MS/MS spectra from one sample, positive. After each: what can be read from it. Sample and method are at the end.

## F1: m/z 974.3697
strong (>30%): 185.081 [C9H13O4+]
medium (5-30%): 115.039 [C5H7O3+] 133.049 [C5H9O4+] 153.054 [C8H9O3+] 167.070 [C9H11O3+] 194.057 197.081 [C10H13O4+] 209.081 [C11H13O4+] 227.091 [C11H15O5+] 251.091 [C13H15O5+] 263.091 [C14H15O5+] 281.102 [C14H17O6+]
weak (<5%): 85.028 87.044 97.028 170.057 221.081 299.112 [C14H19O7+] 311.112 317.122 [C14H21O8+] 347.134
Result: Best ion formula, uncertain: C40H64NO26+. Retention 131 s.

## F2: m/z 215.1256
strong (>30%): 155.107 [C9H15O2+ (H5NaO2 lost)] 215.124 [C9H20NaO4+ (precursor)]
medium (5-30%): 81.070 [C6H9+] 85.040 95.085 [C7H11+] 99.044 [C5H7O2+] 109.101 [C8H13+] 111.044 111.081 [C7H11O+] 125.096 [C8H13O+ (CH7NaO3 lost)]
weak (<5%): 91.054 [C7H7+] 101.894 109.065 [C7H9O+] 124.852 142.952 154.123 157.102 173.096
Result: Likely formula C9H20O4 ([M+Na]+, ion C9H20NaO4+). Another ion of the same compound would help confirm this. Retention 133 s.

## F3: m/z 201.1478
strong (>30%): 95.049 [C6H7O+] 95.086 [C7H11+] 97.065 [C6H9O+] 99.080 [C6H11O+] 127.075 [C7H11O2+ (C4H10O lost)] 139.112 [C9H15O+ (C2H6O2 lost)] 165.139 183.150
medium (5-30%): 79.054 [C6H7+] 81.045 81.070 [C6H9+] 93.070 [C7H9+] 105.070 [C8H9+ (C3H12O3 lost)] 109.101 [C8H13+ (C3H8O3 lost)] 119.085 [C9H11+ (C2H10O3 lost)] 127.112 [C8H15O+ (C3H6O2 lost)] 137.096 [C9H13O+ (C2H8O2 lost)] 138.128 139.122 145.101 155.086 155.106 [C9H15O2+ (C2H6O lost)] 159.080 165.128 [C11H17O+ (2 H2O lost)] 173.096 183.102 183.116 183.135
Result: Likely formula C11H20O3 ([M+H]+, ion C11H21O3+). Retention 136 s.

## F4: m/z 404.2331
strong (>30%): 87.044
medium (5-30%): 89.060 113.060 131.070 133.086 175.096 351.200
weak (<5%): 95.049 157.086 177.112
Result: Fragments with one fitting formula: 133.086 C6H13O3+, 131.070 C6H11O3+, 113.060 C6H9O2+, 89.060 C4H9O2+, 87.044 C4H7O2+. Often a marker: 89.060 (polyethylene glycol unit); isomers are possible. Retention 139 s.

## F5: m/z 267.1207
strong (>30%): 267.120 [C12H20NaO5+ (precursor)]
medium (5-30%): 99.044 [C5H7O2+] 109.065 [C7H9O+] 111.080 [C7H11O+] 123.080 [C8H11O+] 125.060 [C7H9O2+] 149.096 [C10H13O+] 167.106 [C10H15O2+] 189.127 191.106 [C12H15O2+ (H5NaO3 lost)] 207.138 209.117 [C12H17O3+ (H3NaO2 lost)] 231.138 249.148
weak (<5%): 95.049 [C6H7O+] 97.065 [C6H9O+] 101.060 [C5H9O2+] 107.086 [C8H11+] 121.064 [C8H9O+] 121.101 [C9H13+] 125.096 [C8H13O+] 135.080 [C9H11O+] 141.090 [C8H13O2+] 145.101 [C11H13+] 163.112 [C11H15O+] 171.117 173.096 [C12H13O+ (H7NaO4 lost)] 249.112
Result: Likely formula C12H20O5 ([M+Na]+, ion C12H20NaO5+). Retention 139 s.

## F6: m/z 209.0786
strong (>30%): 209.078 [C9H14NaO4+ (precursor)]
medium (5-30%): 107.085 [C8H11+] 109.065 [C7H9O+] 121.065 [C8H9O+ (CH5NaO3 lost)] 123.080 [C8H11O+ (CH3NaO3 lost)] 125.059 [C7H9O2+ (C2H5NaO2 lost)] 149.060 [C9H9O2+ (H5NaO2 lost)] 149.096 151.075 [C9H11O2+ (H3NaO2 lost)] 151.112 163.112 167.106 177.054 181.049 191.106
weak (<5%): 93.070 [C7H9+] 95.085 [C7H11+] 97.065 [C6H9O+] 99.044 [C5H7O2+] 105.070 [C8H9+] 121.101 125.096 [C8H13O+ (CHNaO3 lost)] 131.085 133.101 135.080 [C9H11O+ (H3NaO3 lost)] 145.101 173.132 191.143
Result: Likely formula C9H14O4 ([M+Na]+, ion C9H14NaO4+). Another ion of the same compound would help confirm this. Retention 141 s.

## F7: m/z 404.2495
strong (>30%): 87.044 [C4H7O2+]
medium (5-30%): 89.060 [C4H9O2+] 113.060 [C6H9O2+] 131.070 [C6H11O3+] 133.086 [C6H13O3+] 175.096 [C8H15O4+] 351.202 [C16H31O8+ (2 H2O + NH3 lost)]
weak (<5%): 95.049 [C6H7O+] 95.085 [C7H11+] 116.107 [C6H14NO+] 123.080 141.114 207.139
Result: Best ion formula, uncertain: C16H38NO10+. Another ion of the same compound would help confirm this. Retention 141 s.

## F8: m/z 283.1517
strong (>30%): 283.151 [C13H24NaO5+ (precursor)]
medium (5-30%): 265.141 [C13H22NaO4+ (H2O lost)]
weak (<5%): 89.060 [C4H9O2+] 95.049 99.044 133.086 [C6H13O3+] 165.090 225.110 247.132
Result: Likely formula C13H24O5 ([M+Na]+, ion C13H24NaO5+). Retention 143 s.

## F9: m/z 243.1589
strong (>30%): 95.085 [C7H11+] 123.080 [C8H11O+]
medium (5-30%): 79.054 [C6H7+] 81.070 [C6H9+] 105.070 [C8H9+] 125.096 [C8H13O+] 141.091 [C8H13O2+] 151.075 169.086 [C9H13O3+ (C4H10O lost)] 187.096 [C9H15O4+ (C4H8 lost)]
weak (<5%): 95.049 99.044 99.080 107.086 109.065 133.065 149.023 149.096 167.107 207.138 215.071
Result: Likely formula C13H22O4 ([M+H]+, ion C13H23O4+). Retention 144 s.

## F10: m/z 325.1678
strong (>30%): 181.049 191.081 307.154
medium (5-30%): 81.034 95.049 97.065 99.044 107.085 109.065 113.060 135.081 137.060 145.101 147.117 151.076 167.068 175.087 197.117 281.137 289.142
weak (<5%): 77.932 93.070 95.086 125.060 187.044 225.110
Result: Fragments with one fitting formula: 151.076 C9H11O2+, 147.117 C11H15+, 145.101 C11H13+, 137.060 C8H9O2+, 135.081 C9H11O+, 109.065 C7H9O+, 107.085 C8H11+, 99.044 C5H7O2+, 97.065 C6H9O+, 95.049 C6H7O+, 81.034 C5H5O+. Retention 145 s.

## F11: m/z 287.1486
strong (>30%): 107.049 [C7H7O+] 163.075 167.070 [C9H11O3+] 195.101 [C11H15O3+ (C3H8O3 lost)]
medium (5-30%): 135.080 [C9H11O+] 211.096 [C11H15O4+ (C3H8O2 lost)] 213.112 [C11H17O4+ (C3H6O2 lost)]
weak (<5%): 103.054 131.049 193.086 [C11H13O3+ (C3H10O3 lost)]
Result: Tentatively COc1cc(CCCO)cc(OC)c1OC(CO)CO (C14H22O6, [M+H]+). Retention 146 s.
Candidates for C14H22O6 [M+H]+, with the chance of each: COc1cc(CCCO)cc(OC)c1OC(CO)CO (0.68); not listed (0.32)

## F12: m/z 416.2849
strong (>30%): 89.060 [C4H9O2+] 133.086 [C6H13O3+] 371.227 [C16H35O9+ (C2H7N lost)]
medium (5-30%): 87.044 [C4H7O2+] 103.039 [C4H7O3+] 177.112 [C8H17O4+] 416.284 [C18H42NO9+ (precursor)]
weak (<5%): 283.175 327.201
Result: Likely formula C18H38O9 ([M+NH4]+, ion C18H42NO9+). Retention 147 s.
Candidates for C18H38O9 [M+NH4]+, with the chance of each: 3,6,9,12,15,18,21,24-octaoxahexacosan-1-ol, CCOCCOCCOCCOCCOCCOCCOCCOCCO (0.41); not listed (0.59)

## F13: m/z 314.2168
strong (>30%): 89.060 [C4H9O2+] 103.075 [C5H11O2+ (*CCOCCOC)] 133.086 [C6H13O3+]
medium (5-30%): 147.101 [C7H15O3+ (*CCOCCOCCOC)] 152.042 169.122 [C10H17O2+] 177.112 297.191 [C13H29O7+ (NH3 lost)]
weak (<5%): 226.092
Result: Likely hexaethylene glycol monomethyl ether, COCCOCCOCCOCCOCCOCCO (C13H28O7, [M+NH4]+). Retention 147 s.
Candidates for C13H28O7 [M+NH4]+, with the chance of each: hexaethylene glycol monomethyl ether, COCCOCCOCCOCCOCCOCCO (0.80); not listed (0.20)

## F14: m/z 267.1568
strong (>30%): 267.156 [C13H24NaO4+ (precursor)]
medium (5-30%): 209.115 [C10H18NaO3+ (C3H6O lost)]
weak (<5%): 85.065 [C5H9O+] 93.070 [C7H9+] 95.049 [C6H7O+] 97.065 [C6H9O+] 99.044 [C5H7O2+] 105.070 [C8H9+] 107.085 [C8H11+] 109.065 [C7H9O+] 111.080 119.085 121.065 [C8H9O+] 123.080 [C8H11O+] 125.059 [C7H9O2+] 135.080 [C9H11O+] 145.101 [C11H13+] 147.081 149.096 [C10H13O+] 161.096 [C11H13O+] 165.091 173.096 191.106 207.101 231.137 244.086 249.112 249.147
Result: Composition C13H24NaO4+; not identified further. A better scan would help confirm this. Retention 151 s.
Candidates for C13H24O4 [M+Na]+, with the chance of each: 6-(1-hydroxybutyl)-2,2,6-trimethyloxane-3-carboxylic acid, CCCC(O)C1(C)CCC(C(=O)O)C(C)(C)O1 (0.23); CC(C)C(O)C1(C)CCC(C(=O)O)C(C)(C)O1 (0.08); COC(=O)C1CCC(C)(C(C)(C)O)OC1(C)C (0.03); not listed (0.66)

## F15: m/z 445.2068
strong (>30%): 83.049 [C5H7O+] 89.060 [C4H9O2+] 127.075 [C7H11O2+] 265.143 [C15H21O4+]
medium (5-30%): 81.070 [C6H9+] 87.044 [C4H7O2+] 105.070 [C8H9+] 109.065 [C7H9O+] 111.044 [C6H7O2+] 119.085 [C9H11+] 123.081 [C8H11O+] 133.086 [C6H13O3+] 145.101 [C11H13+] 147.080 [C10H11O+] 159.080 [C11H11O+] 159.117 [C12H15+] 171.102 [C9H15O3+] 175.076 [C11H11O2+] 187.112 [C13H15O+] 189.090 [C12H13O2+] 193.086 [C11H13O3+] 199.112 [C14H15O+] 211.112 [C15H15O+] 229.123 [C15H17O2+] 247.133 [C15H19O3+] 445.206 [C21H33O10+ (precursor)]
weak (<5%): 251.149 [C11H23O6+] 299.256
Result: Likely formula C21H32O10 ([M+H]+, ion C21H33O10+). Retention 151 s.

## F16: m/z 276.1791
strong (>30%): 88.076 [C4H10NO+] 91.054 [C7H7+] 184.133 [C10H18NO2+ (C3H8O3 lost)] 215.128 [C11H19O4+ (C2H7NO lost)]
medium (5-30%): 76.015 81.070 [C6H9+] 106.086 [C4H12NO2+] 125.934 145.100 185.933 186.099 216.073 223.132 [C13H19O3+ (2 H2O + NH3 lost)] 241.144 [C13H21O4+ (H2O + NH3 lost)] 267.717
Result: Best ion formula, uncertain: C13H26NO5+. A better scan would help confirm this. Retention 152 s.

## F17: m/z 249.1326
strong (>30%): 99.044 [C5H7O2+]
medium (5-30%): 131.085 [C10H11+] 145.101 159.080 [C11H11O+ (H10O5 lost)] 171.117 173.096 189.091 191.106 231.138
weak (<5%): 85.064 91.054 105.070 107.085 109.064 123.080 143.085 147.080 149.096 161.096 161.133 163.112 171.080 185.133 187.075 189.127 203.143 231.102
Result: Likely formula C11H20O6 ([M+H]+, ion C11H21O6+). Retention 153 s.
Candidates for C11H20O6 [M+H]+, with the chance of each: 2-[2-[2-(2-hydroxyethoxy)ethoxy]ethoxy]ethyl prop-2-enoate, C=CC(=O)OCCOCCOCCOCCO (0.44); 2-[2-(2-hydroxyethoxy)ethoxy]ethyl 4-oxopentanoate, CC(=O)CCC(=O)OCCOCCOCCO (0.03); not listed (0.53)

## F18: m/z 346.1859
strong (>30%): 107.049 [C7H7O+]
medium (5-30%): 85.028 [C4H5O2+] 86.096 94.070 97.029 [C5H5O2+] 143.116 149.096 [C10H13O+] 215.107 [C14H15O2+] 224.240 265.140 287.219 328.186
weak (<5%): 149.108
Result: Tentatively Rhododendrin, CC(CCc1ccc(O)cc1)OC1OC(CO)C(O)C(O)C1O or a related isomer (C16H24O7, [M+NH4]+). Retention 153 s.
Candidates for C16H24O7 [M+NH4]+, with the chance of each: Rhododendrin, CC(CCc1ccc(O)cc1)OC1OC(CO)C(O)C(O)C1O (0.56); CC(O)CCc1ccc(OC2OC(CO)C(O)C(O)C2O)cc1 (0.12); not listed (0.32)

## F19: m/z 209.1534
strong (>30%): 93.070 [C7H9+] 99.044 [C5H7O2+] 107.085 [C8H11+] 109.065 [C7H9O+] 121.065 [C8H9O+ (C5H12O lost)] 121.101 [C9H13+ (C4H8O2 lost)] 123.080 [C8H11O+ (C5H10O lost)] 131.085 [C10H11+ (C3H10O2 lost)] 133.101 [C10H13+ (C3H8O2 lost)] 135.080 [C9H11O+ (C4H10O lost)] 149.060 149.096 [C10H13O+ (C3H8O lost)] 151.075 [C9H11O2+ (C4H10 lost)] 151.112 [C10H15O+ (C3H6O lost)] 163.111 [C11H15O+ (C2H6O lost)] 173.132 [C13H17+ (2 H2O lost)] 191.106 191.143 [C13H19O+ (H2O lost)] 209.153 [C13H21O2+ (precursor)]
medium (5-30%): 81.070 [C6H9+] 85.065 [C5H9O+] 95.085 [C7H11+] 105.070 [C8H9+] 119.085 [C9H11+ (C4H10O2 lost)] 125.096 [C8H13O+ (C5H8O lost)] 145.101 [C11H13+ (C2H8O2 lost)] 149.132 [C11H17+ (C2H4O2 lost)] 153.091 [C9H13O2+ (C4H8 lost)]
Result: Composition C13H21O2+; not identified further. Retention 153 s.

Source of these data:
Study organism: Homo sapiens
MS platform: Q Exactive
Study: Homechem LCMS data
